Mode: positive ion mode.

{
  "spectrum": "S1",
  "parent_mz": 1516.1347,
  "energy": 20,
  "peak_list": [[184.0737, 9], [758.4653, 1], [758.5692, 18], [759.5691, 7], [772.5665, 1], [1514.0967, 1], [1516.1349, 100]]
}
The ion is C84H161N2O16P2+. Another ion of the same compound would help confirm this. It comes off at 4.2 min.

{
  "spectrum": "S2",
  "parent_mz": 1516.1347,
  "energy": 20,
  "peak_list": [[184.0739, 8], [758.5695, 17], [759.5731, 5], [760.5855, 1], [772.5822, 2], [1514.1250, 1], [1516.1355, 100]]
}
The ion is C84H161N2O16P2+. Another ion of the same compound would help confirm this. It comes off at 4.2 min.

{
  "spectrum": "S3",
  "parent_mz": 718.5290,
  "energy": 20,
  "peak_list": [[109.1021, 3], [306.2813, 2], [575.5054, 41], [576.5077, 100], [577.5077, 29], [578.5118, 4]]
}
Probably PE 34:2, C39H74NO8P, as [M+H]+. What was isolated is the M+2 isotope of that ion. It comes off at 4.2 min.

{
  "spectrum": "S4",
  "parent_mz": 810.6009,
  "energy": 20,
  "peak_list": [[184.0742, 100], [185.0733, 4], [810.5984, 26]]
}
Ion C46H85NO8P+, likely [M+H]+ of C46H84NO8P; structure open. It comes off at 4.3 min.

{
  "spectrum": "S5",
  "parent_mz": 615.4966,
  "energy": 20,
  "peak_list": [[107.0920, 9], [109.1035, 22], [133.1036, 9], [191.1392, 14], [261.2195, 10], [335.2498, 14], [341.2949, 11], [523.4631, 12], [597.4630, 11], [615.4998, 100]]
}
The ion is C39H67O5+. Another ion of the same compound would help confirm this. It comes off at 4.6 min.

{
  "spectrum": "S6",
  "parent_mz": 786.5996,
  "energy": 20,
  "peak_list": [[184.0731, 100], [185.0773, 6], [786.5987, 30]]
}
The ion is C44H85NO8P+. Likely class: Glycerophospholipids. This scan alone may not settle the call. It comes off at 4.6 min.
Fragment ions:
  184.0731 C5H15NO4P+
  786.5987 C44H85NO8P+ (precursor)

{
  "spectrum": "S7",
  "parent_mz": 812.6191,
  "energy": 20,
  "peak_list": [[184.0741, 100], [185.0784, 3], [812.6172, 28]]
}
Ion formula probably C46H87NO8P+. It comes off at 4.7 min.

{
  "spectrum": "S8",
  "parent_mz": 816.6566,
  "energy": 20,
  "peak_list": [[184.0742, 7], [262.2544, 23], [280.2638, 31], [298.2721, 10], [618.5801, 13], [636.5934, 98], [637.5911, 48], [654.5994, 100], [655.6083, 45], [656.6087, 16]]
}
A weak lead: HexCer 40:1;O4, C46H89NO10, [M+H]+. It comes off at 4.8 min.
Fragment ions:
  184.0742 C12H10NO+
  262.2544 C18H32N+
  280.2638 C18H34NO+
  298.2721 C18H36NO2+
  618.5801 C40H76NO3+ loss of C6H14O7
  636.5934 C40H78NO4+ loss of C6H12O6
  637.5911 C44H77O2+ loss of C2H13NO8
  654.5994 C40H80NO5+ loss of C6H10O5
  655.6083 C44H79O3+ loss of C2H11NO7

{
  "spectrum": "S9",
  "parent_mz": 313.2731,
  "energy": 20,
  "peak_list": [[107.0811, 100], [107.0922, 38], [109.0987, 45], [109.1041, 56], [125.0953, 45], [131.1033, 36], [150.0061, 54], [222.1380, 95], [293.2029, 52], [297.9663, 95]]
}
The ion is C19H37O3+. May be an in-source fragment. Much of the strong signal is not assigned to this ion. It comes off at 5.1 min.

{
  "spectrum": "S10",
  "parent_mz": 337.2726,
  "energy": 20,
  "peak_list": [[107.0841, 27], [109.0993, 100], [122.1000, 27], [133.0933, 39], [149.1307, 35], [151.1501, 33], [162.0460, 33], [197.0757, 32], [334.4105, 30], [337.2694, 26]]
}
The ion is C21H37O3+. May be an in-source fragment. It comes off at 5.1 min.

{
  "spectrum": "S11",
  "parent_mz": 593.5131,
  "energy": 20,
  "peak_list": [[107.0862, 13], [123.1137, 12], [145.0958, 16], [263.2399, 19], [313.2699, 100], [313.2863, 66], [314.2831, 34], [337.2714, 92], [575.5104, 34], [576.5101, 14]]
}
The ion is C37H69O5+. It comes off at 5.1 min.
Fragment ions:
  107.0862 C8H11+
  263.2399 C18H31O+
  313.2863 C23H37+
  337.2714 C21H37O3+

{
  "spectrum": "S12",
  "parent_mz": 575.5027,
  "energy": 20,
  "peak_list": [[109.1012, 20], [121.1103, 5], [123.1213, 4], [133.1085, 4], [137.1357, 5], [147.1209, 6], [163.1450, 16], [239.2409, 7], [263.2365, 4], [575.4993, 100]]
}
Ion formula probably C37H67O4+. It comes off at 5.1 min.

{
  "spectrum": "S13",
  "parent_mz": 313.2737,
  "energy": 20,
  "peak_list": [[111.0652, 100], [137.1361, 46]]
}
The ion is C19H37O3+. May be an in-source fragment. Much of the strong signal is not assigned to this ion. It comes off at 5.1 min.

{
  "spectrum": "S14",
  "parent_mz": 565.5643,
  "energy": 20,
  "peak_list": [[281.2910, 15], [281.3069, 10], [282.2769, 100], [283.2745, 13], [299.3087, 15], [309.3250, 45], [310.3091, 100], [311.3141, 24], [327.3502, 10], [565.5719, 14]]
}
[M+H]+ of C36H72N2O2; probably N-[2-(hexadecanoylamino)ethyl]octadecanamide, CCCCCCCCCCCCCCCCCC(=O)NCCNC(=O)CCCCCCCCCCCCCCC or a near isomer. It comes off at 5.1 min.
Candidates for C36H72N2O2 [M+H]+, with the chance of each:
  N-[2-(hexadecanoylamino)ethyl]octadecanamide, CCCCCCCCCCCCCCCCCC(=O)NCCNC(=O)CCCCCCCCCCCCCCC (71%)
  something else (29%)
Fragment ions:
  282.2769 C18H36NO+
  283.2745 C17H35N2O+
  299.3087 C18H39N2O+
  309.3250 C20H41N2+
  310.3091 C20H40NO+
  565.5719 C36H73N2O2+ (precursor)

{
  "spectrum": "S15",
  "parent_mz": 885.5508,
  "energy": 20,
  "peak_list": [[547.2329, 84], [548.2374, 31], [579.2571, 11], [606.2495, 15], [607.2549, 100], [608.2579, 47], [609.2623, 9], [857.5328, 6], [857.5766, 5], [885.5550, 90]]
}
Ion C55H73N4O6+, likely [M+H]+ of C55H72N4O6; structure open. It comes off at 5.2 min.
Candidates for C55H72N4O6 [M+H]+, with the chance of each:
  C=CC1=C(C)C2=NC1=CC1=NC(=C(CC)C1=CO)C=c1[nH]c3c(c1C)C(=O)C(C(=O)OC)C=3C1=NC(=C2)C(C)C1CCC(=O)OCC=C(C)CCCC(C)CCCC(C)CCCC(C)C (30%)
  C=CC1=C(C)C2=NC1=CC1=NC(=CC3=NC4=C(C5=NC(=C2)C(C)C5CCC(=O)OCC=C(C)CCCC(C)CCCC(C)CCCC(C)C)C(O)(C(=O)OC)C(=O)C4=C3C)C(CC)=C1C (7%)
  C=CC1=C2C=C3N=C(C=c4[nH]c5c(c4C)C(=O)C(C(=O)OC)C=5C4=NC(=CC(=N2)C1=CO)C(C)C4CCC(=O)OCC=C(C)CCCC(C)CCCC(C)CCCC(C)C)C(CC)=C3C (4%)
  something else (59%)
Fragment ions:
  547.2329 C33H31N4O4+
  579.2571 C34H35N4O5+
  607.2549 C35H35N4O6+
  885.5550 C55H73N4O6+ (precursor)

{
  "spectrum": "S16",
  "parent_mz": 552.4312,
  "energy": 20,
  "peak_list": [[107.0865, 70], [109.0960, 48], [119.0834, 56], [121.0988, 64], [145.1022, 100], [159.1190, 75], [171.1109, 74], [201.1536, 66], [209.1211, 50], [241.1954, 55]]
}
Small ions: 107.0865 C8H11+. No confident formula. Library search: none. It comes off at 5.3 min.

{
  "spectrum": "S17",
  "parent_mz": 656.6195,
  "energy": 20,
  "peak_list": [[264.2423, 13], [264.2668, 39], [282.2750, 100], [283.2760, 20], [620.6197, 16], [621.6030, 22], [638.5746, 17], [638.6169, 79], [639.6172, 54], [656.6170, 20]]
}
Ion formula probably C40H82NO5+. It comes off at 5.4 min.

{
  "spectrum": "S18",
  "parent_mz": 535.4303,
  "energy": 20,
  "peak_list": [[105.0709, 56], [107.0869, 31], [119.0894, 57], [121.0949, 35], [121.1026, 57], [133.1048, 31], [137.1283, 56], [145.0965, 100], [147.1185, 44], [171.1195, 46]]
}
Ion formula probably C40H55+. This scan alone may not settle the call. Much of the strong signal is not assigned to this ion. It comes off at 5.4 min.

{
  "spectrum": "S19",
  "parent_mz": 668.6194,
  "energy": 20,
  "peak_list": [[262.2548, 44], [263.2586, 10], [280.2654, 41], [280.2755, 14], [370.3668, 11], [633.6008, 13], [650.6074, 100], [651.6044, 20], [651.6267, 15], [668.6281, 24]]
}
A weak lead: Cer 41:1;O4, C41H81NO5, [M+H]+. It comes off at 5.4 min.
Fragment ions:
  262.2548 C18H32N+
  280.2654 C18H34NO+
  370.3668 C23H48NO2+
  650.6074 C41H80NO4+ loss of H2O

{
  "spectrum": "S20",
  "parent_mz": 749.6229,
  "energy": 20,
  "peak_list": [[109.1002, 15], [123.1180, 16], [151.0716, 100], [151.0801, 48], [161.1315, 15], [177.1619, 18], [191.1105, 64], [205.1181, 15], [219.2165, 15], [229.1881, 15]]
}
Ion formula probably C53H81O2+. This scan alone may not settle the call. Much of the strong signal is not assigned to this ion. It comes off at 5.5 min.

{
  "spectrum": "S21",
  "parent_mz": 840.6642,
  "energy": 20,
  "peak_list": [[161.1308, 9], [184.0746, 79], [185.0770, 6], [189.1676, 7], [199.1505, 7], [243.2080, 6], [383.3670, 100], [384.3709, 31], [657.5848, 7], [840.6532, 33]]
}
No confident formula. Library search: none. It comes off at 5.5 min.

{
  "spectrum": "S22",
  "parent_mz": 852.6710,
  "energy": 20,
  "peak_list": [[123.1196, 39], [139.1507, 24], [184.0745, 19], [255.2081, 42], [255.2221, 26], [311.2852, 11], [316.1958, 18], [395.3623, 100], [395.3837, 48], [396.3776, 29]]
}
Ion formula probably C53H90NO7+. Much of the strong signal is not assigned to this ion. It comes off at 5.5 min.

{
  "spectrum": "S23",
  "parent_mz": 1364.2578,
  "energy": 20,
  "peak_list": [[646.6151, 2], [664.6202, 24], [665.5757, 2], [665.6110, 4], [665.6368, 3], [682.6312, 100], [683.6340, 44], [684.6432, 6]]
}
Ion formula probably C84H167N2O10+. Much of the strong signal is not assigned to this ion. It comes off at 5.7 min.

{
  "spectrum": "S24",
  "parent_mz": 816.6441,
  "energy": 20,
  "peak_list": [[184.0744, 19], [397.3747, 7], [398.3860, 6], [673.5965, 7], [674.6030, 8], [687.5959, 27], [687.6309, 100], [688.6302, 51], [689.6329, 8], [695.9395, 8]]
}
Ion formula probably C46H89NO8P+. What was isolated is the M+2 isotope of that ion. It comes off at 5.7 min.

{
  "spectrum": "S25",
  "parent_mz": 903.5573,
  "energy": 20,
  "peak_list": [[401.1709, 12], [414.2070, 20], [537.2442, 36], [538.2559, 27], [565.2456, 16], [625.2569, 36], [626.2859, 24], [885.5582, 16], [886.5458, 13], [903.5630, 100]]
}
Ion formula probably C55H75N4O7+. This scan alone may not settle the call. It comes off at 5.8 min.
Fragment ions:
  565.2456 C33H33N4O5+
  626.2859 C36H40N3O7+
  885.5582 C55H73N4O6+ loss of H2O
  886.5458 C55H72N3O7+ loss of NH3
  903.5630 C55H75N4O7+ (precursor)

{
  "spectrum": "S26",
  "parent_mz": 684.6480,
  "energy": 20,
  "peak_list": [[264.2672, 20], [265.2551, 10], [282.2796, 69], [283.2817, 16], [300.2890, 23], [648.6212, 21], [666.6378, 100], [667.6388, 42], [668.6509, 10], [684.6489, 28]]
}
A weak lead: Cer 42:0;O4, C42H85NO5, [M+H]+. It comes off at 5.9 min.
Fragment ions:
  264.2672 C18H34N+
  265.2551 C18H33O+
  282.2796 C18H36NO+
  300.2890 C18H38NO2+
  666.6378 C42H84NO4+ loss of H2O
  684.6489 C42H86NO5+ (precursor)

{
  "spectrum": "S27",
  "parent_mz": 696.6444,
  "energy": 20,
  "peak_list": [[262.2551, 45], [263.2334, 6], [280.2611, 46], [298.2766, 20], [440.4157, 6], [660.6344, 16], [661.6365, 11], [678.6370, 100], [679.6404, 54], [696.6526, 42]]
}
Ion C43H86NO5+, likely [M+H]+ of C43H85NO5; structure open. Likely class: Sphingolipids. It comes off at 5.9 min.
Fragment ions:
  262.2551 C18H32N+
  280.2611 C18H34NO+
  298.2766 C18H36NO2+
  660.6344 C43H82NO3+ loss of 2 H2O
  678.6370 C43H84NO4+ loss of H2O
  696.6526 C43H86NO5+ (precursor)

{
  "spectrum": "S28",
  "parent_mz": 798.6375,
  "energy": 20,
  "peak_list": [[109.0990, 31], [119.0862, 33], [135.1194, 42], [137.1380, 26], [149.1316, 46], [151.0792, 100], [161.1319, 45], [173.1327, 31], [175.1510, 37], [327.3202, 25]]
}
Ion formula probably C46H88NO9+. This scan alone may not settle the call. Much of the strong signal is not assigned to this ion. It comes off at 5.9 min.

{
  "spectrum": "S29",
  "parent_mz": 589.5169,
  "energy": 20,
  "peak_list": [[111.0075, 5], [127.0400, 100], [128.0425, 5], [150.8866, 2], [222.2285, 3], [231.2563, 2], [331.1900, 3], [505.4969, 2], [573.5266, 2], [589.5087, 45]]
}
Ion formula probably C38H69O4+. It comes off at 6.0 min.
Fragment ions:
  111.0075 C5H3O3+
  127.0400 C6H7O3+

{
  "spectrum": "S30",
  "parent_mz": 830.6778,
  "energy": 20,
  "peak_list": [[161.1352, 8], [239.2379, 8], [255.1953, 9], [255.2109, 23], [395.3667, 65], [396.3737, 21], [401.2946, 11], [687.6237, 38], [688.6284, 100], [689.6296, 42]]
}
The ion is C51H92NO7+. Likely class: Steroids and steroid derivatives. This scan alone may not settle the call. It comes off at 6.0 min.
Fragment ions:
  239.2379 C16H31O+
  255.1953 C15H27O3+
  255.2109 C19H27+
  395.3667 C29H47+
  687.6237 C45H83O4+ loss of C6H9NO3
  688.6284 C44H82NO4+ loss of C7H10O3

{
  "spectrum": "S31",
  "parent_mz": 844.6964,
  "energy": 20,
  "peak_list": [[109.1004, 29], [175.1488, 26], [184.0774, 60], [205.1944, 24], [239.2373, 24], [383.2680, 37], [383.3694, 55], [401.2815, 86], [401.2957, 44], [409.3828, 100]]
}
Ion formula probably C52H94NO7+. This scan alone may not settle the call. It comes off at 6.1 min.
Fragment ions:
  109.1004 C8H13+
  175.1488 C13H19+
  184.0774 C12H10NO+
  205.1944 C15H25+
  239.2373 C16H31O+
  383.3694 C28H47+
  401.2815 C29H37O+
  409.3828 C30H49+

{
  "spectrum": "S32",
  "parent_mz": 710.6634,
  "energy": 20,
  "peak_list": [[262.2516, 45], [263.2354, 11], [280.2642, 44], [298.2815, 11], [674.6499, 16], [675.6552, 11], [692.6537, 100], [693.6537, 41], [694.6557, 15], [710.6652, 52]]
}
Ion C44H88NO5+, likely [M+H]+ of C44H87NO5; structure open. It comes off at 6.2 min.
Fragment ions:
  262.2516 C18H32N+
  263.2354 C18H31O+
  280.2642 C18H34NO+
  674.6499 C44H84NO3+ loss of 2 H2O
  692.6537 C44H86NO4+ loss of H2O
  710.6652 C44H88NO5+ (precursor)

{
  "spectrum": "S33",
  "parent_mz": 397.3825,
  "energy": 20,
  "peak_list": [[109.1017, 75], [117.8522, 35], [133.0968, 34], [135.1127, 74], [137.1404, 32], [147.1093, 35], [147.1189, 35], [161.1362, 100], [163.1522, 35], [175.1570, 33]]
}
The ion is C29H49+. May be an in-source fragment. Much of the strong signal is not assigned to this ion. It comes off at 6.2 min.

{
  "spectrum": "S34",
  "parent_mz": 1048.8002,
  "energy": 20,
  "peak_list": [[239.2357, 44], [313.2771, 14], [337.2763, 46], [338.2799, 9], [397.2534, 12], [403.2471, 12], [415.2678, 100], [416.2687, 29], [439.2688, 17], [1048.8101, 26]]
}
Ion formula probably C61H110NO12+. It comes off at 6.2 min.
Fragment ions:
  239.2357 C16H31O+
  397.2534 C29H33O+
  403.2471 C24H35O5+
  439.2688 C24H39O7+
  1048.8101 C61H110NO12+ (precursor)

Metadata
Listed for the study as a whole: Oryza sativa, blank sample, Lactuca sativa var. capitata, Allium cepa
Acquired on: Waters Xevo G2 Q-Tof
This injection: tissue: leaf, stem; cultivar: Summer ruge; growth med: soil (promix and vermiculite)
Dataset: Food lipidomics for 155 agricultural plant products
